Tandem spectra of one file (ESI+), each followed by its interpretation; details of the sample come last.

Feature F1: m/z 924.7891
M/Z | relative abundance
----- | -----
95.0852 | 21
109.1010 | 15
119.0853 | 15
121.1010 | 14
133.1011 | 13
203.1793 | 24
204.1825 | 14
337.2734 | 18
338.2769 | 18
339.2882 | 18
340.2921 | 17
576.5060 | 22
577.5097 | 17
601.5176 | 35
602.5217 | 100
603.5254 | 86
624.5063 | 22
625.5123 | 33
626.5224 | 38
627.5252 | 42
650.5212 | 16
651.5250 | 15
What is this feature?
Ion formula C59H104NO6+; adduct and structure open. The selected precursor is its M+2 isotope peak. RT 27.2 min.

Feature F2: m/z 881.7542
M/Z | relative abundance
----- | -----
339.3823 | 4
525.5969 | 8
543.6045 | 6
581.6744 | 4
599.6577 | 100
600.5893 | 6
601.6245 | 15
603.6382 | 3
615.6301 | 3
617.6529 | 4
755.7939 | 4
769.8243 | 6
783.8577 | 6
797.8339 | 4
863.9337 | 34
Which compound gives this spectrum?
Ion formula C57H101O6+; adduct and structure open. A better scan would help confirm this. RT 27.4 min.

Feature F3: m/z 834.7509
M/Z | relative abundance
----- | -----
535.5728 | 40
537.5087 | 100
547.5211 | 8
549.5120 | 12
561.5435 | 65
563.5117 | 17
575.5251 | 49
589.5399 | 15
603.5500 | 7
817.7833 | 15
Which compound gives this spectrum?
Best ion formula, uncertain: C52H100NO6+. Likely class: Glycerolipids. Confidence 0.78. RT 27.4 min.
Annotated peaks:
589.5399 C35H73O6+
575.5251 C34H71O6+

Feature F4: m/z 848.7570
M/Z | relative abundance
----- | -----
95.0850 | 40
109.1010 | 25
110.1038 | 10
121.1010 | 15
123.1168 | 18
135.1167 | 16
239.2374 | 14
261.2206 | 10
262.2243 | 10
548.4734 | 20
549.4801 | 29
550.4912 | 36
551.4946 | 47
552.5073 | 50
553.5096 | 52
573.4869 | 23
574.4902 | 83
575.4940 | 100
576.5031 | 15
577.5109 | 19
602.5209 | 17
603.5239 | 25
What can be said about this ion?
Ion formula C53H100NO6+; adduct and structure open. The selected precursor is its M+2 isotope peak. RT 27.4 min.

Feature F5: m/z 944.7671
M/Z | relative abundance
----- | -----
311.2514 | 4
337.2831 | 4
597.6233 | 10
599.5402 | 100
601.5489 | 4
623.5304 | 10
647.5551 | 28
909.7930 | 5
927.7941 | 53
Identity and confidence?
Best ion formula, uncertain: C61H102NO6+. RT 26.5 min.
Annotated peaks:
599.5402 C40H71O3+

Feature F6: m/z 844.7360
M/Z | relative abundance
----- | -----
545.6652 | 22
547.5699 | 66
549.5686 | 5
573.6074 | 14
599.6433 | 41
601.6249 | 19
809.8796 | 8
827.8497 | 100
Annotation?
Best ion formula, uncertain: C53H98NO6+. RT 26.8 min.

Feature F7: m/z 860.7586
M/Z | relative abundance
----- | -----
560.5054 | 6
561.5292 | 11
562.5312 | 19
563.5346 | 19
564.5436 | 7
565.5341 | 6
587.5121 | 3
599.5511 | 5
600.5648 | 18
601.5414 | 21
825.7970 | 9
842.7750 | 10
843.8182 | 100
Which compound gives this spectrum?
Best ion formula, uncertain: C54H100NO6+. The selected precursor is its M+2 isotope peak. RT 27.1 min.

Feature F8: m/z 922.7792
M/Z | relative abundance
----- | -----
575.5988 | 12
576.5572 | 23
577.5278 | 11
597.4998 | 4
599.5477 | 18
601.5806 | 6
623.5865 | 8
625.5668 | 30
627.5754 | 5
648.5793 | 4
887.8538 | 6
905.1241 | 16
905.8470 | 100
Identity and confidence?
Ion formula C59H104NO6+; adduct and structure open. A better scan would help confirm this. Much of the strong signal is not assigned to this ion. RT 27.0 min.

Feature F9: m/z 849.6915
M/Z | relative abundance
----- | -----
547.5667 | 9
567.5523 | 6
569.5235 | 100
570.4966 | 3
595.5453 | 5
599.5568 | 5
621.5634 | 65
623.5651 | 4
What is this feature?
Ion formula C53H94NaO6+; adduct and structure open. A better scan would help confirm this. RT 26.8 min.

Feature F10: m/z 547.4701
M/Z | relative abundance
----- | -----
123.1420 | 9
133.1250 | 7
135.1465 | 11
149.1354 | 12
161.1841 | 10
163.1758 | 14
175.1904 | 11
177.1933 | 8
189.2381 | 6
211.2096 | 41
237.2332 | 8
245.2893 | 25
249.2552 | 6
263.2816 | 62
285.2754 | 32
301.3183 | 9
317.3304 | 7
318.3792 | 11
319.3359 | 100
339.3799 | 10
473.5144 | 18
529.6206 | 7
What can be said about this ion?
Best ion formula, uncertain: C35H63O4+. RT 26.8 min.

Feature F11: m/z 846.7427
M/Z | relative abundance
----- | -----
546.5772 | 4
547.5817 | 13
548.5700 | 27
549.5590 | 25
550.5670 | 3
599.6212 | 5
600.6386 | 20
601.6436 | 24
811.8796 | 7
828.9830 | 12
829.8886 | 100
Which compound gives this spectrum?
Best ion formula, uncertain: C53H98NO6+. The selected precursor is its M+2 isotope peak. RT 26.8 min.

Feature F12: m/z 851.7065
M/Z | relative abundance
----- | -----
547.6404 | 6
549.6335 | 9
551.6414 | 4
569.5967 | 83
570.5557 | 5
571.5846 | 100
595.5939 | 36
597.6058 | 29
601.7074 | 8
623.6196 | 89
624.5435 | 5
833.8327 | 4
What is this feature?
Ion formula C53H96NaO6+; adduct and structure open. A better scan would help confirm this. RT 27.3 min.

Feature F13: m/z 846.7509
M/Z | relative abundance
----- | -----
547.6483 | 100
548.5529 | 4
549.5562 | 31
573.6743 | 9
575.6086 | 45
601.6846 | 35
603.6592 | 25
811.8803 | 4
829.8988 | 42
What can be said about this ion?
Best ion formula, uncertain: C53H100NO6+. RT 27.2 min.

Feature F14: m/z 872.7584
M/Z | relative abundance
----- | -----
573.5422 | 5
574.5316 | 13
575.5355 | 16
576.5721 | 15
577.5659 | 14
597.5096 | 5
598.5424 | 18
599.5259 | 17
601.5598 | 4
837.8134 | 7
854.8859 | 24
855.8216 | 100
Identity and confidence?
Ion formula C55H100NO6+; adduct and structure open. The selected precursor is its M+2 isotope peak. RT 27.0 min.

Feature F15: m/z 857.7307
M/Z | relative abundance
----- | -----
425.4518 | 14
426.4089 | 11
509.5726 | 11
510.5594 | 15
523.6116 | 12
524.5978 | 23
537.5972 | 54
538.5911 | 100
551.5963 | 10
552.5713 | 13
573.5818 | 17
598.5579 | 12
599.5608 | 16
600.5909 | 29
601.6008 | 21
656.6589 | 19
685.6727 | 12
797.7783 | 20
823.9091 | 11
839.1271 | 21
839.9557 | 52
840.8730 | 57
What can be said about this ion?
Best ion formula, uncertain: C53H97N2O6+. Another ion of the same compound would help confirm this. Confidence 0.64. RT 26.3 min.
Annotated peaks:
685.6727 C46H87NO2+•
656.6589 C44H84N2O+•
601.6008 C40H77N2O+
600.5909 C37H78NO4+
599.5608 C37H75O5+
552.5713 C36H74NO2+
538.5911 C36H76NO+
537.5972 C37H77O+
510.5594 C34H72NO+
426.4089 C30H52N+

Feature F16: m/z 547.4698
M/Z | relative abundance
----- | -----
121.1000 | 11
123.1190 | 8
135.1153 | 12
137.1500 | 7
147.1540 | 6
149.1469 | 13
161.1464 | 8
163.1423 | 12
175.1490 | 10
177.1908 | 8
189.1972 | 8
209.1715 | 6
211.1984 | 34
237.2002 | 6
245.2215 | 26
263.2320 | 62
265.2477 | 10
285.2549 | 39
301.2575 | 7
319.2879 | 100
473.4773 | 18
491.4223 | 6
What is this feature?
Ion formula C35H63O4+; adduct and structure open. A better scan would help confirm this. RT 27.3 min.

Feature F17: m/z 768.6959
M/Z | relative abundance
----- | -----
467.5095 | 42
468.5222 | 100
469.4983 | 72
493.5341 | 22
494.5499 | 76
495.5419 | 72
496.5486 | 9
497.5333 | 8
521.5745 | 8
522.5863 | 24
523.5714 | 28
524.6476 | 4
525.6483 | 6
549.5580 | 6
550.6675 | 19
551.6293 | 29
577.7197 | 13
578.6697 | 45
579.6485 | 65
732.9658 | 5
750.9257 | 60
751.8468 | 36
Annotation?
Best ion formula, uncertain: C47H92NO6+. The selected precursor is its M+2 isotope peak. RT 26.7 min.

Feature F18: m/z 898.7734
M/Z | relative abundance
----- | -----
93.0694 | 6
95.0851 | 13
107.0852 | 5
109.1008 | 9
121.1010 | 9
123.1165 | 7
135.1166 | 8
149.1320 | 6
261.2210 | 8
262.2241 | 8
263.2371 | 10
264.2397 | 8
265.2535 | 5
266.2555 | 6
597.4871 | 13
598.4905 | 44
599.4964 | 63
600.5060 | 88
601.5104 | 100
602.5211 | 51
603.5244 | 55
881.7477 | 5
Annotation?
Ion formula C57H102NO6+; adduct and structure open. The selected precursor is its M+2 isotope peak. RT 27.0 min.

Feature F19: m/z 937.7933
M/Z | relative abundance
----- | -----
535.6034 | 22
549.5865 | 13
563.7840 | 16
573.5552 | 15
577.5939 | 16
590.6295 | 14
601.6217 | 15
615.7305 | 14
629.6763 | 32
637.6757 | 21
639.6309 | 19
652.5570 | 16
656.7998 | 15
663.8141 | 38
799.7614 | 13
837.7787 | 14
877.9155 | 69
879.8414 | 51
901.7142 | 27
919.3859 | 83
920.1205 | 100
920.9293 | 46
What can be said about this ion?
Best ion formula, uncertain: C59H105N2O6+. Another ion of the same compound would help confirm this. RT 27.1 min.

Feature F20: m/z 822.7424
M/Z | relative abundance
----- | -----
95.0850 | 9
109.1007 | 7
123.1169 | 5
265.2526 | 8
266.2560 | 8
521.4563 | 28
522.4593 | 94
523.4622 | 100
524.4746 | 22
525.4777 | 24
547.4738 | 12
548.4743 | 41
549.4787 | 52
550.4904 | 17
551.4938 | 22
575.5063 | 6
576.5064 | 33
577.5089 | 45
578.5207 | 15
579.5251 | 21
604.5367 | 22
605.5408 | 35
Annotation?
Best ion formula, uncertain: C51H98NO6+. The selected precursor is its M+2 isotope peak. RT 27.2 min.

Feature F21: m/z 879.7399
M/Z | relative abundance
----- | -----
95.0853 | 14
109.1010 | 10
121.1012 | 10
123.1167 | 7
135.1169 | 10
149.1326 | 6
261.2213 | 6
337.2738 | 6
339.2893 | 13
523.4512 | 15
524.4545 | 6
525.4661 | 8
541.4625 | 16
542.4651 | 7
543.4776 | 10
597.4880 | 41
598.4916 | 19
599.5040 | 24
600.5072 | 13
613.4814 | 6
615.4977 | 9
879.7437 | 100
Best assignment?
Best ion formula, uncertain: C57H99O6+. RT 27.0 min.
Annotated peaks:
879.7437 precursor
615.4977 C39H67O5+
613.4814 C39H65O5+
599.5040 C39H67O4+
597.4880 C39H65O4+
543.4776 C36H63O3+
541.4625 C36H61O3+
525.4661 C36H61O2+
523.4512 C36H59O2+
339.2893 C21H39O3+
337.2738 C21H37O3+
261.2213 C18H29O+
149.1326 C11H17+
135.1169 C10H15+
123.1167 C9H15+
121.1012 C9H13+
109.1010 C8H13+
95.0853 C7H11+

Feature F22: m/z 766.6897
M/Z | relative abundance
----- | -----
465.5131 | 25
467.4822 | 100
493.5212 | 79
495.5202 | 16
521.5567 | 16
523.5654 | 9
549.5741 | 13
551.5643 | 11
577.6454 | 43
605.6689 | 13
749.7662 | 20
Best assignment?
Ion formula C47H92NO6+; adduct and structure open. Likely class: Glycerolipids. A better scan would help confirm this. Confidence 0.98. RT 26.8 min.
Annotated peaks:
467.4822 C31H63O2+

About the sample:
Organism or sample type: Homo sapiens
Instrument: LTQ Velos ETD
Run details: clinical group: reference population, no known metabolic disease; material: blood plasma; method: LC-MS/MS lipidomics positive mode
Title: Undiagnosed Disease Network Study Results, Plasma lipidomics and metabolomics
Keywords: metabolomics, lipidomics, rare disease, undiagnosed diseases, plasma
